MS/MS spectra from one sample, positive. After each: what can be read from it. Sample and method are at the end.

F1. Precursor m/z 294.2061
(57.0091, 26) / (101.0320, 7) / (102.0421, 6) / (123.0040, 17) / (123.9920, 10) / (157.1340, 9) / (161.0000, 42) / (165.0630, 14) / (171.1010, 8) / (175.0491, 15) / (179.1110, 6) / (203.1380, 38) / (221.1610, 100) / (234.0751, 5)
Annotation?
Tentative composition C17H28NO3+. Much of the strong signal is not assigned to this ion. It comes off at 35.8 min.

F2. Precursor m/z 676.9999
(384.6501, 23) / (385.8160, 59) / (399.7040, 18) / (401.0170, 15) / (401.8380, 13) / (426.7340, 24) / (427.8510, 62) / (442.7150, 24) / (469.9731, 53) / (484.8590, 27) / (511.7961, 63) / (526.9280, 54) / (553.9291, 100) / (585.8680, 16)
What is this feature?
Reads as inorganic or metal-containing ion. Estimated probability 0.65. It comes off at 35.8 min.

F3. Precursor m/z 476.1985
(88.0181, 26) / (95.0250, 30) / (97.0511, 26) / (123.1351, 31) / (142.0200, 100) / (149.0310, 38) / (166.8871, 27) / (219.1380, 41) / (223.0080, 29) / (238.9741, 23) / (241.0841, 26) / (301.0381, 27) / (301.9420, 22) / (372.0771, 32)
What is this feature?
No confident match or formula. It comes off at 35.8 min.

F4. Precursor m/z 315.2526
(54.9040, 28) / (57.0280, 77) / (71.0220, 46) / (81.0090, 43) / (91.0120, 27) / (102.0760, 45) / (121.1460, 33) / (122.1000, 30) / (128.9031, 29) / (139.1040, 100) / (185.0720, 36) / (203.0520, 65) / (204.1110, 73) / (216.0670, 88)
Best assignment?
Composition C18H35O4+; not identified further. This scan alone may not settle the call. Much of the strong signal is not assigned to this ion. It comes off at 35.8 min.

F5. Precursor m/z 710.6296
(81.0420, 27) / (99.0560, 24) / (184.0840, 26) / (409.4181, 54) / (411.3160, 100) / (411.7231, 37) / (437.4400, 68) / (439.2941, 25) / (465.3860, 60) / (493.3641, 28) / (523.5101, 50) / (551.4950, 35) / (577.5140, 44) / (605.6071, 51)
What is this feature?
Tentative composition C43H84NO6+. Much of the strong signal is not assigned to this ion. It comes off at 35.8 min.

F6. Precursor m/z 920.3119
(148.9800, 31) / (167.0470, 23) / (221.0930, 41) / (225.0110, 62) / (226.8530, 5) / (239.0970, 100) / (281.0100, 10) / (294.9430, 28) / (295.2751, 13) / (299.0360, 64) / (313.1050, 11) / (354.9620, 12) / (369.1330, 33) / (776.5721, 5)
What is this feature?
Reads as siloxane background ion. This scan alone may not settle the call. Estimated probability 0.93. It comes off at 35.8 min.

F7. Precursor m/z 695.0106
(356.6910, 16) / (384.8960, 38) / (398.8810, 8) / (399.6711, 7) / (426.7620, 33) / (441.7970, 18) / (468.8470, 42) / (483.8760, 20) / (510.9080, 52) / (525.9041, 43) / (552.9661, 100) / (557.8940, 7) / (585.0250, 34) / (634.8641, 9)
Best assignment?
Reads as inorganic or metal-containing ion. Estimated probability 0.65. It comes off at 35.8 min.

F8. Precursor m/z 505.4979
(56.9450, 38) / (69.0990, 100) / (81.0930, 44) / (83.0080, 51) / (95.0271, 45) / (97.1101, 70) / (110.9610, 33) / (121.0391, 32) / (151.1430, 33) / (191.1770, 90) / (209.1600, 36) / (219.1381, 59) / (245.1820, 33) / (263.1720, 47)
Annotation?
Tentative composition C34H65O2+. Much of the strong signal is not assigned to this ion. It comes off at 35.8 min.

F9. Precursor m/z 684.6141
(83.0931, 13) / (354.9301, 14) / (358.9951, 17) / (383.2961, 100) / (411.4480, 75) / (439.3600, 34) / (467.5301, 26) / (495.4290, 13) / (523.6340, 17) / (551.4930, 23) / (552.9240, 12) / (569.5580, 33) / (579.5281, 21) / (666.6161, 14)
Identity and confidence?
Tentative composition C41H82NO6+. It comes off at 35.8 min.

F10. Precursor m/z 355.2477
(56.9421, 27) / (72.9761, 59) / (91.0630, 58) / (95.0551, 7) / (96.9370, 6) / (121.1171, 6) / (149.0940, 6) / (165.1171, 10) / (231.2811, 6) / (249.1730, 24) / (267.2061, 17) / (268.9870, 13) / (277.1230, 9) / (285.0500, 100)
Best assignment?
Tentative composition C20H35O5+. Another ion of the same compound would help confirm this. Much of the strong signal is not assigned to this ion. It comes off at 35.8 min.

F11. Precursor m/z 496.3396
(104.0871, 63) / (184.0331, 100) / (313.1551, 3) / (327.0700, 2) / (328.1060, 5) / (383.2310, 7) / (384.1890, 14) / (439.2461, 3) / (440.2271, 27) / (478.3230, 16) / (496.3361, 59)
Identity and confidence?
Tentative composition C24H51NO7P+. This scan alone may not settle the call. Much of the strong signal is not assigned to this ion. It comes off at 35.8 min.

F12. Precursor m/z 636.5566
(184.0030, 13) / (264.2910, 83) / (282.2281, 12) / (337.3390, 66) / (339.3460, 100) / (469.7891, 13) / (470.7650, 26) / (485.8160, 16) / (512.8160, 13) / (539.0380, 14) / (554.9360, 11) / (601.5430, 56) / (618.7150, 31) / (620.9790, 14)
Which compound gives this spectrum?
Tentative composition C39H74NO5+. This scan alone may not settle the call. Much of the strong signal is not assigned to this ion. It comes off at 35.8 min.

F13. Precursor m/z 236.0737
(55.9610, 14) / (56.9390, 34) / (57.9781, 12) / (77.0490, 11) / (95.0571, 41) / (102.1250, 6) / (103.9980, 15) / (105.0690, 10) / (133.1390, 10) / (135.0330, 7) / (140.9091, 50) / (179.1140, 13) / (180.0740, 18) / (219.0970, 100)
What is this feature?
Tentative composition C12H14NO2S+. This scan alone may not settle the call. Much of the strong signal is not assigned to this ion. It comes off at 35.8 min.

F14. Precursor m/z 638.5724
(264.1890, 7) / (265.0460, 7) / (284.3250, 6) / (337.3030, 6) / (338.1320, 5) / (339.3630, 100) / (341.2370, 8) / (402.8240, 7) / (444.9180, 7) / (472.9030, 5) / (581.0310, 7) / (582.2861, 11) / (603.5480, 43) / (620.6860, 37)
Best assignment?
Tentative composition C39H76NO5+. This scan alone may not settle the call. It comes off at 35.8 min.

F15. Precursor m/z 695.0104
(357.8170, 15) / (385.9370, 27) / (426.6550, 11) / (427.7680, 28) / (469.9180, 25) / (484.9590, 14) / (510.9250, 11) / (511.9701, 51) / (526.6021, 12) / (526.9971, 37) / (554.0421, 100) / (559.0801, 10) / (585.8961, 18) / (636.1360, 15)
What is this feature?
Reads as inorganic or metal-containing ion. Estimated probability 0.65. It comes off at 35.8 min.

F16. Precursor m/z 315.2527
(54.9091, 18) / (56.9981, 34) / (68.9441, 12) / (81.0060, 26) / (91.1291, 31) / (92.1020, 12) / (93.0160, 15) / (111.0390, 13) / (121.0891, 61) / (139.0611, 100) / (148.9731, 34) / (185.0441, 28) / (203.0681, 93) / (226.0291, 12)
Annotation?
Composition C18H35O4+; not identified further. This scan alone may not settle the call. Much of the strong signal is not assigned to this ion. It comes off at 35.8 min.

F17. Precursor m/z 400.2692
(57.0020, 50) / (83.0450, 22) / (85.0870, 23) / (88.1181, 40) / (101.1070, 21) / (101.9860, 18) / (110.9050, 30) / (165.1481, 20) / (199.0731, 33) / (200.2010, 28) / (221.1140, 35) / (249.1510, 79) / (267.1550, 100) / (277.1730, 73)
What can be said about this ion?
Tentative composition C21H38NO6+. Much of the strong signal is not assigned to this ion. It comes off at 35.8 min.

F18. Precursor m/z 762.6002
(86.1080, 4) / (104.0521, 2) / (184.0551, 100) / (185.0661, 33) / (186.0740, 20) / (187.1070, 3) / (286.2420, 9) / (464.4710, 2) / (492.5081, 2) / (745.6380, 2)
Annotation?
Tentative composition C42H85NO8P+. Much of the strong signal is not assigned to this ion. It comes off at 35.8 min.

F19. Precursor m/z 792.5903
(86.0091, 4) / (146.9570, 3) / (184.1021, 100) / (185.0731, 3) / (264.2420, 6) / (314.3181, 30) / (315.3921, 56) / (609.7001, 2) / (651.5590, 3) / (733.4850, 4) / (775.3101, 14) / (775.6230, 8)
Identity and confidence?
Tentative composition C46H83NO7P+. It comes off at 35.8 min.

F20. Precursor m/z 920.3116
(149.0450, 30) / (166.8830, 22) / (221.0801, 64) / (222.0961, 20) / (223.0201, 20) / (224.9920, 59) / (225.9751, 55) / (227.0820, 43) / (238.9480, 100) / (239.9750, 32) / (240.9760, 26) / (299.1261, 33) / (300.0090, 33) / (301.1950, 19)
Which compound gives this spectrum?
Reads as siloxane background ion. This scan alone may not settle the call. Estimated probability 0.93. It comes off at 35.8 min.

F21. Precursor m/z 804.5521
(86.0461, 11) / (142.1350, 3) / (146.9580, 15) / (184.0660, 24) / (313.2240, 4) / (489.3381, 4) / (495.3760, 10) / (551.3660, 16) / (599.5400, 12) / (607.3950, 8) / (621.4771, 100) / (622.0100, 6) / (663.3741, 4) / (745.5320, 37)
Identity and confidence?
Ion C44H80NNaO8P+, likely [M+Na]+ of C44H80NO8P; structure open. Class: Glycerophospholipids. Estimated probability 0.77. It comes off at 35.8 min.
Peak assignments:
- 551.3660: C26H57NaO8P+

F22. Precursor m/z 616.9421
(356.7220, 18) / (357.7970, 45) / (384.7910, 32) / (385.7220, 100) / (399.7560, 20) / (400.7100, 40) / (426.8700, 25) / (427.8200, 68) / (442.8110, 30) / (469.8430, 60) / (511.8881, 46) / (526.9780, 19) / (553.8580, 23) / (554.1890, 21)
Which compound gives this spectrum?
Reads as inorganic or metal-containing ion. Estimated probability 0.65. It comes off at 35.8 min.

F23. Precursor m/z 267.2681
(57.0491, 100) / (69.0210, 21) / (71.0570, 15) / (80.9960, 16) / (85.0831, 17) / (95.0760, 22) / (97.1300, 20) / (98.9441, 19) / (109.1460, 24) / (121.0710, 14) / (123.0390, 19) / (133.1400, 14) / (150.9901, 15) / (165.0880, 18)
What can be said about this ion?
Tentative composition C18H35O+. Much of the strong signal is not assigned to this ion. It comes off at 35.8 min.

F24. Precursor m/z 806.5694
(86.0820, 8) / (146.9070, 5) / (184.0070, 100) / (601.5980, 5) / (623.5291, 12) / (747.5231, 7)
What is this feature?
Tentative composition C46H81NO8P+. Estimated probability 0.75. It comes off at 35.8 min.

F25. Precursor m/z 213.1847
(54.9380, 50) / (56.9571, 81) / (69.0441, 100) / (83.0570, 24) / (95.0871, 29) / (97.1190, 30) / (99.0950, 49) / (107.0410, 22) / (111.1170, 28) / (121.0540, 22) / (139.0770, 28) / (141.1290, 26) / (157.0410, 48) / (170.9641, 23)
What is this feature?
Tentative composition C13H25O2+. Much of the strong signal is not assigned to this ion. It comes off at 35.8 min.

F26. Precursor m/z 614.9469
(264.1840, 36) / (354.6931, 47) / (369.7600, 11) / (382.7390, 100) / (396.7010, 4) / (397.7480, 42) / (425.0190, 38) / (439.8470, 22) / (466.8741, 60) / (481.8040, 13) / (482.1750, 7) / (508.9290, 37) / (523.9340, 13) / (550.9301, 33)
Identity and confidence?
Reads as inorganic or metal-containing ion. Estimated probability 0.65. It comes off at 35.8 min.

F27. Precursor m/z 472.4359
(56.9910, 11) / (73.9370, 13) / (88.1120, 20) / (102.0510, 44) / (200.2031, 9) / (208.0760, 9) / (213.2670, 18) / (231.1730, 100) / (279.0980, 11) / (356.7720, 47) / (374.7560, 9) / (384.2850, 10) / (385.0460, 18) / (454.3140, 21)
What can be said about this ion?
Tentative composition C28H58NO4+. It comes off at 35.8 min.

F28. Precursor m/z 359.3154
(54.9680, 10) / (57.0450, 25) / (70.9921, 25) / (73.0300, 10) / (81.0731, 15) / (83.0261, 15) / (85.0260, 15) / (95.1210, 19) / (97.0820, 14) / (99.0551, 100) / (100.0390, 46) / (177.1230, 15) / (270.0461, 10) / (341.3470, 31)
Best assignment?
Not annotated. It comes off at 35.8 min.

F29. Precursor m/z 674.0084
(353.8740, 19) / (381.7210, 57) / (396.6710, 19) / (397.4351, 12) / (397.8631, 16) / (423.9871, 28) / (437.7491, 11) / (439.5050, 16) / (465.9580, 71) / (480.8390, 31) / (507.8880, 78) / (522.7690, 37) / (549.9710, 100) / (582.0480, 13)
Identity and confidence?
Reads as inorganic or metal-containing ion. Estimated probability 0.65. It comes off at 35.8 min.

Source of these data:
Species: Homo sapiens
MS platform: Orbitrap Eclipse
Material: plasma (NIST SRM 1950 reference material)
Method: MS/MS in quadrupole linear ion trap
Project: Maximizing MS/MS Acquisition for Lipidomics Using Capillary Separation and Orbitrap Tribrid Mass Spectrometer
